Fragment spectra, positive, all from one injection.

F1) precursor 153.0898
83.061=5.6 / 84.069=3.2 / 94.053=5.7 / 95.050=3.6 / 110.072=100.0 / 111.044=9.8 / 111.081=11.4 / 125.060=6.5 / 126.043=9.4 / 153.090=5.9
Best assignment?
C9H13O2+; most likely C9H12O2 as [M+H]+. No structure assigned. It comes off at 9 s.

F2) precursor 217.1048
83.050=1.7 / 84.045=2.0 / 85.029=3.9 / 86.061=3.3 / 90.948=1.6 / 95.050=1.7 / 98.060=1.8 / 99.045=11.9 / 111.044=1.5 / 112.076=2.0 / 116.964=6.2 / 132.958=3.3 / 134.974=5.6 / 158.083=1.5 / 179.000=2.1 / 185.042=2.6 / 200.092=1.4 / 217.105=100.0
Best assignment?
By mass alone: 112.076 C6H10NO+, 98.060 C5H8NO+, 86.061 C4H8NO+, 84.045 C4H6NO+. It comes off at 31 s.

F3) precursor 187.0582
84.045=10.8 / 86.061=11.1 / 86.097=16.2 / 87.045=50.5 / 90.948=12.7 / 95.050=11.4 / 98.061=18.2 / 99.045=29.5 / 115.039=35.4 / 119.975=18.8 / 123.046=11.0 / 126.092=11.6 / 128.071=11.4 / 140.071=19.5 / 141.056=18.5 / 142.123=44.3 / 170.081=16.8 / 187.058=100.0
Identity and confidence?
By mass alone: 115.039 C5H7O3+, 87.045 C4H7O2+, 84.045 C4H6NO+. It comes off at 31 s.

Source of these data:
Listed for the study as a whole: Homo sapiens, environmental samples
Mass spectrometer: Orbitrap (Q-Exactive)
Study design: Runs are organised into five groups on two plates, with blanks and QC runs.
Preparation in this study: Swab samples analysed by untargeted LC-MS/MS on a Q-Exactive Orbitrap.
Material: swab
